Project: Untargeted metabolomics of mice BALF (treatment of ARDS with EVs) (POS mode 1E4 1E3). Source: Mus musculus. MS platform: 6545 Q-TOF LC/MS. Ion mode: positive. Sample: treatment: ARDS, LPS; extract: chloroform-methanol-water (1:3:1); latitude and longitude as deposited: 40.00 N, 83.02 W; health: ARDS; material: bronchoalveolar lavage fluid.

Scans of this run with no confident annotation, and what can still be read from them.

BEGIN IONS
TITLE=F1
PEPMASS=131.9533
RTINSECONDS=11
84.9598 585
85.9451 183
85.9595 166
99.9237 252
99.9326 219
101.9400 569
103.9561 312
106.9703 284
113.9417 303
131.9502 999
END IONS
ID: Likely inorganic or metal-containing ion. Estimated probability 0.80.

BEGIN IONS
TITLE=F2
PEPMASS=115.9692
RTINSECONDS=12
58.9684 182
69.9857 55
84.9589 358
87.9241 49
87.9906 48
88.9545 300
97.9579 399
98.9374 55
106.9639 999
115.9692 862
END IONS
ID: Likely inorganic or metal-containing ion. Estimated probability 0.80.

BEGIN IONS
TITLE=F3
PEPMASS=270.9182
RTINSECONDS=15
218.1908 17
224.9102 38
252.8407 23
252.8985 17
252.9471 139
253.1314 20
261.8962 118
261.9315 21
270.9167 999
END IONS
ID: Likely inorganic or metal-containing ion. This scan alone may not settle the call. Estimated probability 0.78.

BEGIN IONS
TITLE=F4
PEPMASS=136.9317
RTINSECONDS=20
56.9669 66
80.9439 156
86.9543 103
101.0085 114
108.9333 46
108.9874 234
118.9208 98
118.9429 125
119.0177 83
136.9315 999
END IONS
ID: Likely inorganic or metal-containing ion. This scan alone may not settle the call. Estimated probability 0.78.

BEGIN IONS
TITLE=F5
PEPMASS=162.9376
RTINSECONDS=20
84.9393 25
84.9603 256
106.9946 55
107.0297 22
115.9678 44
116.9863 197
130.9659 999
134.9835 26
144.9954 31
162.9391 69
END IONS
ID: Likely inorganic or metal-containing ion. Estimated probability 0.80.

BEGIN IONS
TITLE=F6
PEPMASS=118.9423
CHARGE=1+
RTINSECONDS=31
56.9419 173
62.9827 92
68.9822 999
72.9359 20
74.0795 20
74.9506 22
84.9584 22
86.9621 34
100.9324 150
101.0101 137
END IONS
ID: Likely inorganic or metal-containing ion. Estimated probability 0.80.

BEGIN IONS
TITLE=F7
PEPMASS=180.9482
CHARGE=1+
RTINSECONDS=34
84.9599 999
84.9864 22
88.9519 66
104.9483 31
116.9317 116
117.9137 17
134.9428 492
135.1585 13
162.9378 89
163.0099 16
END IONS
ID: Likely inorganic or metal-containing ion. Estimated probability 0.80.

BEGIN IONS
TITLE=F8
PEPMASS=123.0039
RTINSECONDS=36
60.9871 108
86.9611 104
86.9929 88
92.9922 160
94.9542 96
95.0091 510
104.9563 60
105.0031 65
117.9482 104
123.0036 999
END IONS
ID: Losses from the precursor: CO to 95.0091, CH2O to 92.9922.

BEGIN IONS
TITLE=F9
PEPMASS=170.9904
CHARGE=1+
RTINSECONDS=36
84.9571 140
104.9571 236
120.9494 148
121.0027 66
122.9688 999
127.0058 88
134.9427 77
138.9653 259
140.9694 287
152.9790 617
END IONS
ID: Likely inorganic or metal-containing ion. Estimated probability 0.80.

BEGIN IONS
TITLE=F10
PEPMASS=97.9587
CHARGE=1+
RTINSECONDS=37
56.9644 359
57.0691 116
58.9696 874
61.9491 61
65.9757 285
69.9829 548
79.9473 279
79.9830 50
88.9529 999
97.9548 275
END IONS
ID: Likely inorganic or metal-containing ion. Estimated probability 0.80.

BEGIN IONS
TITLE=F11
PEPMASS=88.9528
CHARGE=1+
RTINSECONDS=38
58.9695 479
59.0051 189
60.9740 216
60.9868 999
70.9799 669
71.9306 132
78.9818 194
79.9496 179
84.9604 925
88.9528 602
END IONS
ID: Likely inorganic or metal-containing ion. Estimated probability 0.80.

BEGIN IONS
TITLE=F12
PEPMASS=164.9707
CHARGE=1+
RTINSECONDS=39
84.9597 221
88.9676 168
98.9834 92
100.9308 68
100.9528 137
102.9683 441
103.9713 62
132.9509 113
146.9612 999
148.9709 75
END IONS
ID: Likely inorganic or metal-containing ion. This scan alone may not settle the call. Estimated probability 0.78.

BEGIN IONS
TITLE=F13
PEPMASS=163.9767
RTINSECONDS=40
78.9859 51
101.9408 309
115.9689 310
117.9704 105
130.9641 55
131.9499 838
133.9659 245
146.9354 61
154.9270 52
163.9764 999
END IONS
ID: Likely inorganic or metal-containing ion. Estimated probability 0.80.

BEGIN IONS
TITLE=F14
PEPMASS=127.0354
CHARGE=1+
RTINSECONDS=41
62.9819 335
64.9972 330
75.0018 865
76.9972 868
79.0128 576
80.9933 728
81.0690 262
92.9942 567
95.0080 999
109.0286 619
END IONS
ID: Probably not a sample metabolite as such: magnesium adduct ion, MgC3H7N2O2+. Estimated probability 0.71.

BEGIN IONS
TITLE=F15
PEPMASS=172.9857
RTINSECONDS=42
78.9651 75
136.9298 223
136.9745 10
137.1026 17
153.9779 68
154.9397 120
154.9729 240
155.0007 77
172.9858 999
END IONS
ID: Likely inorganic or metal-containing ion. Estimated probability 0.80.
